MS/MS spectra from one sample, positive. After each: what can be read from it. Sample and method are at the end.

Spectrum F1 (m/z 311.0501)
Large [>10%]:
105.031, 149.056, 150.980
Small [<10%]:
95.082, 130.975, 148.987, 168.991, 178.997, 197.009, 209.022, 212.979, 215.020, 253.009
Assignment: Tentative formulas, best first: C10H12N2NaO8+ 0.38. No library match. Eluted at 6.6 min.

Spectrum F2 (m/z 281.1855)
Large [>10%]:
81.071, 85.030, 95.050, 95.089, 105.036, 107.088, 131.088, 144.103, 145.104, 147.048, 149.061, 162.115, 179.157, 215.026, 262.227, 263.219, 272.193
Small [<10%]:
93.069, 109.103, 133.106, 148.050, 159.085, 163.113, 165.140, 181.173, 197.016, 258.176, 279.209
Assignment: By mass alone: 165.140 C10H17N2+, 109.103 C8H13+, 107.088 C8H11+, 85.030 C4H5O2+, 81.071 C6H9+. No confident formula. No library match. Eluted at 4.4 min.

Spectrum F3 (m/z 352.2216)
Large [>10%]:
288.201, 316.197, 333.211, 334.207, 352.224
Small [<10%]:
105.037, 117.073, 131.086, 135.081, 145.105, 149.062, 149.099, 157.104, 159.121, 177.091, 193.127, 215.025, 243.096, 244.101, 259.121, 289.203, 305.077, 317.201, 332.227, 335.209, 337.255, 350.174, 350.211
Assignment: Best ion formula, uncertain: C16H31N3NaO4+. This spectrum alone may not be enough to confirm it. Eluted at 4.3 min.

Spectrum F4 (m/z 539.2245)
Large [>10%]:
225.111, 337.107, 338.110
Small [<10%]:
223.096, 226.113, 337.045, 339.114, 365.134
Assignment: Best ion formula, uncertain: C28H36NaO9+. Estimated probability 0.78. Eluted at 1.5 min.
Fragment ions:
  225.111 C10H18NaO4+
  223.096 C10H16NaO4+

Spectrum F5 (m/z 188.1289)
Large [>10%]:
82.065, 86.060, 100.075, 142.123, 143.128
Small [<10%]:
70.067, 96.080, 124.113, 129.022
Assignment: [M+H]+ of C9H17NO3; probably 4-methyl-2-(2-oxopropylamino)pentanoic acid, CC(=O)CNC(CC(C)C)C(=O)O or a near isomer. Class: Carboxylic acids and derivatives. Estimated probability 0.73. Eluted at 0.4 min.
Fragment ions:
  142.123 C8H16NO+ (CH2O2 lost)
  124.113 C8H14N+ (CH2O2 + H2O lost)
  100.075 C5H10NO+ (C4H8O2 lost)
  86.060 C4H8NO+
  82.065 C5H8N+
Chance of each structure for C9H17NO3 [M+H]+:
  4-methyl-2-(2-oxopropylamino)pentanoic acid, CC(=O)CNC(CC(C)C)C(=O)O 0.73
  CC(C)CC(NC(C)C=O)C(=O)O 0.06
  not listed 0.21

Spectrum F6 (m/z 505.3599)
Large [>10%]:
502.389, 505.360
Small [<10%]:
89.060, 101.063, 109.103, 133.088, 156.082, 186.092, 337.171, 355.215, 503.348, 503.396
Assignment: By mass alone: 109.103 C8H13+, 89.060 C4H9O2+. No confident formula. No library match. Eluted at 8.1 min.

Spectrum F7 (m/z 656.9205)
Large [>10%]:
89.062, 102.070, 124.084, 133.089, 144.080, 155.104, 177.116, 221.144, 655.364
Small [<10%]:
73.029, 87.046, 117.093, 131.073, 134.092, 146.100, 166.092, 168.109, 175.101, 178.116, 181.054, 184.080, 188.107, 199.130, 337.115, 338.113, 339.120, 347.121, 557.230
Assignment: By mass alone: 89.062 C4H9O2+, 87.046 C4H7O2+. Often a marker: 89.062 (polyethylene glycol unit); isomers are possible. No confident formula. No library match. Eluted at 4.2 min.

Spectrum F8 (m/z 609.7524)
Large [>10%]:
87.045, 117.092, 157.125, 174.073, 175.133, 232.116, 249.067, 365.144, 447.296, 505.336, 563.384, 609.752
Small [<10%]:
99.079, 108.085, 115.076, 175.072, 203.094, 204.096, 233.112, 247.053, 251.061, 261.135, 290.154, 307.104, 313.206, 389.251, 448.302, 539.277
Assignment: By mass alone: 157.125 C9H17O2+, 87.045 C4H7O2+. No confident formula. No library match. Eluted at 10.6 min.

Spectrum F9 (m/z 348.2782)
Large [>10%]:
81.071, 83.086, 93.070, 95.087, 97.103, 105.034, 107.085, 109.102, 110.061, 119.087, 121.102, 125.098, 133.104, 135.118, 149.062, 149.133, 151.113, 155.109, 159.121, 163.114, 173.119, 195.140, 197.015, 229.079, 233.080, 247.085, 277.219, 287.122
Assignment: Best ion formula, uncertain: C18H38NO5+. Estimated probability 0.84. Eluted at 4.7 min.
Fragment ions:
  277.219 C18H29O2+ (H9NO3 lost)
  173.119 C9H17O3+
  163.114 C11H15O+
  155.109 C9H15O2+
  151.113 C10H15O+
  149.133 C11H17+
  149.062 C9H9O2+
  135.118 C10H15+
  125.098 C8H13O+
  121.102 C9H13+
  119.087 C9H11+
  109.102 C8H13+
  107.085 C8H11+
  105.034 C7H5O+
  97.103 C7H13+
  95.087 C7H11+
  93.070 C7H9+
  83.086 C6H11+
  81.071 C6H9+

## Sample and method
Source: Homo sapiens
MS platform: maXis
Preparation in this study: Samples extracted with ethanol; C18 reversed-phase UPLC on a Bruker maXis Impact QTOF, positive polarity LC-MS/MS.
Method: C18 RP-UPLC maXis Impact positive mode
Clinical group: healthy late preterm infant
Material: feces
MassIVE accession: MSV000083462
